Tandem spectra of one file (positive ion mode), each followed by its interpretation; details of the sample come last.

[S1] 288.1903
++++, > 50 %	72.0811 [C4H10N+] 86.0966 [C5H12N+]
+++, 15–50 %	70.0655 [C4H8N+] 175.1195 185.1650 [C10H21N2O+]
++, 4–15 %	60.0561 69.0704 [C5H9+] 84.0810 [C5H10N+] 129.1024 [C6H13N2O+] 171.1493 [C9H19N2O+] 175.1075 [C7H15N2O3+] 213.1600 [C11H21N2O2+ (loss of C2H5NO2)] 271.1767
+, ≤ 4 %	84.0446 87.1000 156.1137 158.0927 199.1440
Annotation: Tentatively Ile-Val-Gly, CCC(C)C(N)C(=O)NC(C(=O)NCC(=O)O)C(C)C or a related isomer (C13H25N3O4, [M+H]+). Class: Polypeptides. Eluted at 27 s.
Possible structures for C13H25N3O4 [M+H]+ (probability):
  Ile-Val-Gly, CCC(C)C(N)C(=O)NC(C(=O)NCC(=O)O)C(C)C: 0.43
  Val-Ile-Gly, CCC(C)C(NC(=O)C(N)C(C)C)C(=O)NCC(=O)O: 0.04
  other: 0.53

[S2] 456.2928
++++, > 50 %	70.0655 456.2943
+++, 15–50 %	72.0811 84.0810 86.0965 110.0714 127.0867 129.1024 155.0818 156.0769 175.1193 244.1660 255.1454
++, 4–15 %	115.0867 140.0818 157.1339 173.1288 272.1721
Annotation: Fragments with one fitting formula: 173.1288 C8H17N2O2+, 157.1339 C8H17N2O+, 156.0769 C6H10N3O2+, 155.0818 C7H11N2O2+, 140.0818 C6H10N3O+, 129.1024 C6H13N2O+, 127.0867 C6H11N2O+, 115.0867 C5H11N2O+, 110.0714 C5H8N3+, 86.0965 C5H12N+, 84.0810 C5H10N+, 72.0811 C4H10N+, 70.0655 C4H8N+. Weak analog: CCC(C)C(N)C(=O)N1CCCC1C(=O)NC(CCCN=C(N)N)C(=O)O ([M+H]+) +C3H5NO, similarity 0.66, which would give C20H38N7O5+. Eluted at 29 s.

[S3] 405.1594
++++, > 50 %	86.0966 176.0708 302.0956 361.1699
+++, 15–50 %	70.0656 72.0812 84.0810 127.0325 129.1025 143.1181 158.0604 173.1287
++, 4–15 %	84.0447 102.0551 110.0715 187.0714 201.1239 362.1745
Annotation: Precursor loses CO2 to 361.1699. Candidate ion formulas, none certain: C19H25N4O4S+ (score 0.61, explains 97%). The first would be C19H24N4O4S as [M+H]+. Under C19H25N4O4S+: peaks explained: 361.1699 C18H25N4O2S+, 302.0956 C15H16N3O2S+, 201.1239 C9H17N2O3+, 187.0714 C7H11N2O4+, 176.0708 C10H10NO2+, 173.1287 C8H17N2O2+, 158.0604 C10H8NO+, 143.1181 C7H15N2O+, 129.1025 C6H13N2O+, 127.0325 C5H7N2S+, 110.0715 C5H8N3+, 102.0551 C4H8NO2+, 86.0966 C5H12N+, 84.0810 C5H10N+, 84.0447 C4H6NO+, 72.0812 C4H10N+, 70.0656 C4H8N+. Eluted at 30 s.

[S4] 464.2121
++++, > 50 %	464.2111 [C19H31N5NaO7+ (precursor)]
+++, 15–50 %	70.0655 [C4H8N+] 86.0967 [C5H12N+] 155.0820 [C7H11N2O2+] 367.1598 [C14H24N4NaO6+ (loss of C5H7NO)]
++, 4–15 %	72.0811 [C4H10N+] 84.0449 [C4H6NO+] 84.0808 [C5H10N+] 110.0715 [C5H8N3+] 127.0868 [C6H11N2O+] 129.1023 [C6H13N2O+] 156.0769 [C6H10N3O2+] 213.1236 [C10H17N2O3+] 252.1350 [C12H18N3O3+] 296.1212 310.1768 [C15H24N3O4+] 321.1533 [C13H22N4NaO4+] 337.1479 [C13H22N4NaO5+]
Annotation: Tentative composition C19H31N5NaO7+. A better scan would help confirm this. Eluted at 30 s.

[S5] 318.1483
++++, > 50 %	70.0655 [C4H8N+]
+++, 15–50 %	86.0966 [C5H12N+] 141.1024 [C7H13N2O+] 169.0974 [C8H13N2O2+]
++, 4–15 %	72.0811 [C4H10N+] 129.1023 [C6H13N2O+] 143.1180 [C7H15N2O+] 150.0585 [C5H12NO2S+] 185.1651 [C10H21N2O+] 201.1233 [C9H17N2O3+] 221.0959 [C8H17N2O3S+ (loss of C5H7NO)] 318.1487 [C13H24N3O4S+ (precursor)]
+, ≤ 4 %	84.0446 84.0809 102.0550 110.0714 120.0809 148.0606
Annotation: Tentatively Pro-Ala-Met, CSCCC(NC(=O)C(C)NC(=O)C1CCCN1)C(=O)O or a related isomer (C13H23N3O4S, [M+H]+). Eluted at 30 s.
Possible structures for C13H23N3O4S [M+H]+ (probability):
  Pro-Ala-Met, CSCCC(NC(=O)C(C)NC(=O)C1CCCN1)C(=O)O: 0.55
  other: 0.45

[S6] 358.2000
++++, > 50 %	70.0655 [C4H8N+]
+++, 15–50 %	72.0811 [C4H10N+] 84.0810 [C5H10N+] 86.0966 [C5H12N+] 129.1024 [C6H13N2O+] 183.1494 [C10H19N2O+]
++, 4–15 %	84.0446 [C4H6NO+] 102.0551 [C4H8NO2+] 110.0715 [C5H8N3+] 116.0708 [C5H10NO2+] 130.0499 [C5H8NO3+] 147.0766 [C5H11N2O3+] 147.1127 [C6H15N2O2+] 185.1655 [C10H21N2O+] 211.1446 [C11H19N2O2+] 261.1224 358.2003 [C16H28N3O6+ (precursor)]
+, ≤ 4 %	71.0689
Annotation: Tentative composition C16H28N3O6+. Eluted at 32 s.

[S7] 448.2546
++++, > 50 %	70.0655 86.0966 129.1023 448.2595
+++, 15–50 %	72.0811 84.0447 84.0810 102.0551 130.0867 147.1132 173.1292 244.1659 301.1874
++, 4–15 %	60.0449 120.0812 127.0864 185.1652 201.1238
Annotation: Fragments with one fitting formula: 173.1292 C8H17N2O2+, 147.1132 C6H15N2O2+, 130.0867 C6H12NO2+, 129.1023 C6H13N2O+, 127.0864 C6H11N2O+, 120.0812 C8H10N+, 102.0551 C4H8NO2+, 86.0966 C5H12N+, 84.0810 C5H10N+, 84.0447 C4H6NO+, 72.0811 C4H10N+, 70.0655 C4H8N+, 60.0449 C2H6NO+. Eluted at 32 s.

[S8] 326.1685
++++, > 50 %	70.0655 [C4H8N+] 326.1693 [C13H25N3NaO5+ (precursor)]
+++, 15–50 %	72.0811 [C4H10N+] 84.0446 [C4H6NO+] 84.0810 [C5H10N+] 86.0966 [C5H12N+] 110.0713 [C5H8N3+] 129.1022 [C6H13N2O+]
++, 4–15 %	116.0708 [C5H10NO2+] 120.0811 [C8H10N+] 136.0758 [C8H10NO+] 142.0476 [C4H9NNaO3+] 152.0322 [C5H7NNaO3+] 156.0773 [C6H10N3O2+] 213.1232 [C10H17N2O3+] 255.1317 [C10H20N2NaO4+ (loss of C3H5NO)] 282.1435 [C11H21N3NaO4+ (loss of C2H4O)]
+, ≤ 4 %	211.1065 [C8H16N2NaO3+]
Annotation: Tentative composition C13H25N3NaO5+. Eluted at 32 s.

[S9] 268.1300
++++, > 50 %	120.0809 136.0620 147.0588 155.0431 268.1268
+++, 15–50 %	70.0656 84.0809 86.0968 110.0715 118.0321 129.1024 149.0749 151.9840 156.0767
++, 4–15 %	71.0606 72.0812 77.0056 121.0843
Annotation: Fragments with one fitting formula: 156.0767 C6H10N3O2+, 136.0620 C5H6N5+, 129.1024 C6H13N2O+, 120.0809 C8H10N+, 110.0715 C5H8N3+, 86.0968 C5H12N+, 84.0809 C5H10N+, 72.0812 C4H10N+, 71.0606 C3H7N2+, 70.0656 C4H8N+. Eluted at 32 s.

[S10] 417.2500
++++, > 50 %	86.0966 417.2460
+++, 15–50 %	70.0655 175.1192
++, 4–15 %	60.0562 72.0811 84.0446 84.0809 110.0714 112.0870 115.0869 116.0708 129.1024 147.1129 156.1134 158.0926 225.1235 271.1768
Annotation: Candidate ion formulas, none certain: C22H33N4O4+ (score 0.76, explains 97%). The first would be C22H32N4O4 as [M+H]+. Under C22H33N4O4+: assigned ions: 271.1768 C12H23N4O3+, 225.1235 C11H17N2O3+, 175.1192 C6H15N4O2+, 158.0926 C6H12N3O2+, 156.1134 C7H14N3O+, 147.1129 C6H15N2O2+, 129.1024 C6H13N2O+, 116.0708 C5H10NO2+, 115.0869 C5H11N2O+, 112.0870 C5H10N3+, 110.0714 C5H8N3+, 86.0966 C5H12N+, 84.0809 C5H10N+, 84.0446 C4H6NO+, 72.0811 C4H10N+, 70.0655 C4H8N+. Eluted at 33 s.

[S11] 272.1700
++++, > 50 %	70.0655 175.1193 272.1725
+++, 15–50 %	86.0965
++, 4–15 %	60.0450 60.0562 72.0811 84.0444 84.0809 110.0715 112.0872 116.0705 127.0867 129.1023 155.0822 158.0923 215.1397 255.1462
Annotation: Fragments with one fitting formula: 158.0923 C6H12N3O2+, 129.1023 C6H13N2O+, 127.0867 C6H11N2O+, 112.0872 C5H10N3+, 110.0715 C5H8N3+, 72.0811 C4H10N+, 70.0655 C4H8N+, 60.0450 C2H6NO+. Eluted at 33 s.

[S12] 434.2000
++++, > 50 %	70.0655 [C4H8N+] 86.0966 [C5H12N+] 147.0766 [C5H11N2O3+]
+++, 15–50 %	72.0811 [C4H10N+] 74.0603 [C3H8NO+] 84.0446 [C4H6NO+] 84.0809 [C5H10N+] 102.0551 [C4H8NO2+] 110.0711 [C5H8N3+] 129.1026 [C6H13N2O+] 130.0502 [C5H8NO3+] 130.0651 [C9H8N+] 136.0758 [C8H10NO+] 143.1179 [C7H15N2O+] 159.0918 [C10H11N2+] 185.1646 [C10H21N2O+] 201.1237 [C9H17N2O3+] 248.1244 [C9H18N3O5+]
Annotation: Tentative composition C18H29N5NaO6+. Another ion of the same compound would help confirm this. Eluted at 34 s.

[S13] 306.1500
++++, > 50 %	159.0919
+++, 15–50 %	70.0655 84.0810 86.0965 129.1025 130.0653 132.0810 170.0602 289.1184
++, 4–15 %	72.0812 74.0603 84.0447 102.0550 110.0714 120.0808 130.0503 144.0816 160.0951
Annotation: Fragments with one fitting formula: 159.0919 C10H11N2+, 132.0810 C9H10N+, 130.0653 C9H8N+, 130.0503 C5H8NO3+, 129.1025 C6H13N2O+, 120.0808 C8H10N+, 110.0714 C5H8N3+, 102.0550 C4H8NO2+, 86.0965 C5H12N+, 84.0810 C5H10N+, 84.0447 C4H6NO+, 74.0603 C3H8NO+, 72.0812 C4H10N+, 70.0655 C4H8N+. Eluted at 35 s.

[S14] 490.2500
++++, > 50 %	70.0655 [C4H8N+] 86.0966 [C5H12N+]
+++, 15–50 %	72.0811 [C4H10N+] 84.0446 [C4H6NO+] 84.0811 [C5H10N+] 101.0713 [C4H9N2O+] 129.1022 [C6H13N2O+] 157.1339 [C8H17N2O+] 215.1402 [C10H19N2O3+]
++, 4–15 %	74.0605 [C3H8NO+] 88.0396 [C3H6NO2+] 102.0552 [C4H8NO2+] 104.0530 120.0655 [C4H10NO3+] 130.0500 [C5H8NO3+] 197.1290 [C10H17N2O2+] 213.0875 [C9H13N2O4+] 217.0835
Annotation: Tentative composition C20H36N5O9+. A better scan would help confirm this. Eluted at 35 s.

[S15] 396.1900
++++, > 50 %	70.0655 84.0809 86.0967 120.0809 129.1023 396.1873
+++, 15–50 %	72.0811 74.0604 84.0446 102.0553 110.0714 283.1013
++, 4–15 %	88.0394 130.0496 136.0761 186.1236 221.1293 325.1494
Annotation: Fragments with one fitting formula: 136.0761 C8H10NO+, 130.0496 C5H8NO3+, 129.1023 C6H13N2O+, 120.0809 C8H10N+, 110.0714 C5H8N3+, 102.0553 C4H8NO2+, 88.0394 C3H6NO2+, 86.0967 C5H12N+, 84.0809 C5H10N+, 84.0446 C4H6NO+, 74.0604 C3H8NO+, 72.0811 C4H10N+, 70.0655 C4H8N+. Eluted at 36 s.

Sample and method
Organism or sample type: Mus musculus
Mass spectrometer: Q Exactive
Extract: methanol-water (1:1)
Method: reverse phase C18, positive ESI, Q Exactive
Project: ABX 3D Mouse Plates 1-16
Keywords: 3DMouse
Repository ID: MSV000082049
